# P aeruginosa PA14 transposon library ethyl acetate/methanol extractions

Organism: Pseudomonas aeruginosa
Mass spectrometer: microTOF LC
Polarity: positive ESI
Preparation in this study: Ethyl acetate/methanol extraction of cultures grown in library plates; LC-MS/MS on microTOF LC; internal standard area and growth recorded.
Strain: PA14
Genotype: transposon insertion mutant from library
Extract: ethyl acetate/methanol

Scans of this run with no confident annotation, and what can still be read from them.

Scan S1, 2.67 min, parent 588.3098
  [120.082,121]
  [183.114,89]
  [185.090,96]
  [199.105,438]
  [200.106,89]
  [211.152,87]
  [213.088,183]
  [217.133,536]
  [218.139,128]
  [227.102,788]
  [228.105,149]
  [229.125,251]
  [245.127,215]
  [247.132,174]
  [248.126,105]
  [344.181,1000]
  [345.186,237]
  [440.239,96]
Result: Best ion formula, uncertain: C29H42N5O8+. This scan alone may not settle the call. Estimated probability 0.69.
Assigned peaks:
  120.082: C8H10N+
  183.114: C9H15N2O2+
  199.105: C4H15N4O5+
  213.088: C9H13N2O4+
  217.133: C13H17N2O+
  227.102: C10H15N2O4+
  229.125: C15H17O2+
  247.132: C15H19O3+

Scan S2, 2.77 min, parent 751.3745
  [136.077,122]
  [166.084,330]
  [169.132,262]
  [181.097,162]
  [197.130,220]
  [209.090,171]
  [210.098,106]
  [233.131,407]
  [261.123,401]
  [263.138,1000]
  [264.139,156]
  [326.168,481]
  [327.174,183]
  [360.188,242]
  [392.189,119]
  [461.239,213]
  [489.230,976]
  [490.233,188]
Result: [M+H]+ of C38H50N6O10; a weak lead is CC(C)C(NC(=O)C1CCCN1C(=O)C(N)Cc1ccc(O)cc1)C(=O)NC(CCC(=O)O)C(=O)N1CCCC1C(=O)NC(Cc1ccccc1)C(=O)O or something close to it. Class: Carboxylic acids and derivatives. Estimated probability 0.52.
Possible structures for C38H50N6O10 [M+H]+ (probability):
  CC(C)C(NC(=O)C1CCCN1C(=O)C(N)Cc1ccc(O)cc1)C(=O)NC(CCC(=O)O)C(=O)N1CCCC1C(=O)NC(Cc1ccccc1)C(=O)O: 0.40
  CC(C)C(NC(=O)C(N)Cc1ccc(O)cc1)C(=O)N1CCCC1C(=O)NC(CCC(=O)O)C(=O)N1CCCC1C(=O)NC(Cc1ccccc1)C(=O)O: 0.22
  none of these: 0.38
Assigned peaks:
  136.077: C8H10NO+
  181.097: C9H13N2O2+
  261.123: C14H17N2O3+

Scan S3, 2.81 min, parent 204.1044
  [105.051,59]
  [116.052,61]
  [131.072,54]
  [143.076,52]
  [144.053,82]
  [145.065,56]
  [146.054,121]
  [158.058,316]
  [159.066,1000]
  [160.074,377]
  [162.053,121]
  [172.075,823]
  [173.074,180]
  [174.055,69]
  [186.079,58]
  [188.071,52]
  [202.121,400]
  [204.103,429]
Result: Best ion formula, uncertain: C12H14NO2+. Estimated probability 0.56.
Possible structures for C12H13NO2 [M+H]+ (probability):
  1-hydroxy-2-propylquinolin-4-one, CCCc1cc(=O)c2ccccc2n1O: 0.46
  none of these: 0.54
Assigned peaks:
  145.065: C10H9O+ (C2H5NO lost)
  160.074: C10H10NO+ (C2H4O lost)
  172.075: C11H10NO+ (CH4O lost)
  174.055: C10H8NO2+ (C2H6 lost)
  188.071: C11H10NO2+ (CH4 lost)
  204.103: C12H14NO2+ (precursor)
